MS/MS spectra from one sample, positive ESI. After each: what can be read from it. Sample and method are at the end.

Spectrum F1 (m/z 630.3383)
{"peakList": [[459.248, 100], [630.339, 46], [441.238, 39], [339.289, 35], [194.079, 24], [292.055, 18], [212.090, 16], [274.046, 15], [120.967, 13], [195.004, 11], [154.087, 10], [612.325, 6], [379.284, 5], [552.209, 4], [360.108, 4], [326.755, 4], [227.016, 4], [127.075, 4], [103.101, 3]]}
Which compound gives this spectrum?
Ion formula probably C29H54NNaO10P+. Estimated probability 0.56. It comes off at 6.1 min.
Ranked candidates for C29H54NO10P [M+Na]+: CCCCCCCCC=CCCCCCCCC(=O)OCC(O)COP(=O)(O)OCC(NC(=O)CCCC)C(=O)O (0.09) | CCCCCCCC=CCCCCCCCC(=O)OCC(O)COP(=O)(O)OCC(NC(=O)CCCCC)C(=O)O (0.03) | something else (0.88)
Assigned peaks: m/z 630.339 C29H54NNaO10P+ precursor | m/z 441.238 C21H39NaO6P+ (C8H15NO4 lost) | m/z 379.284 C21H40NaO4+ | m/z 339.289 C19H40NaO3+ | m/z 274.046 C8H14NNaO6P+ | m/z 212.090 C8H15NNaO4+ | m/z 195.004 C3H9NaO6P+ | m/z 194.079 C8H13NNaO3+ | m/z 154.087 C8H12NO2+

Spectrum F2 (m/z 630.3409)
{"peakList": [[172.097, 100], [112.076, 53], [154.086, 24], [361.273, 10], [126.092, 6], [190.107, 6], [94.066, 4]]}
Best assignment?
Fragments with one fitting formula: 126.092 C7H12NO+, 112.076 C6H10NO+. No confident formula. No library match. It comes off at 5.6 min.

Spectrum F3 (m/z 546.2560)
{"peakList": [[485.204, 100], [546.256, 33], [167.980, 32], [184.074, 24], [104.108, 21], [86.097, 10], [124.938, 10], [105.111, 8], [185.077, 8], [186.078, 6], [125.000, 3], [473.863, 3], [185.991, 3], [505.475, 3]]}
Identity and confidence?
Fragments with one fitting formula: 104.108 C5H14NO+, 86.097 C5H12N+. No confident formula. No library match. It comes off at 5.5 min.

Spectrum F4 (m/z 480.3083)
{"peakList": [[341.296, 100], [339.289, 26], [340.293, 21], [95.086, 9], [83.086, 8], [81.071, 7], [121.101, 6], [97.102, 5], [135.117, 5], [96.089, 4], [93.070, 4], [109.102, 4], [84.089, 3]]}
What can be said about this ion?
Composition C23H47NO7P+; not identified further. It comes off at 5.8 min.

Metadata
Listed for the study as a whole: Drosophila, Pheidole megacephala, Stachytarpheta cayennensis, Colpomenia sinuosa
Acquired on: Q Exactive
Material: insect
Method: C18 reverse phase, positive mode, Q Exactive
Latitude and longitude as deposited: 21.62 N, 158.02 W
Extract: methanol-water (4:1)
Dataset: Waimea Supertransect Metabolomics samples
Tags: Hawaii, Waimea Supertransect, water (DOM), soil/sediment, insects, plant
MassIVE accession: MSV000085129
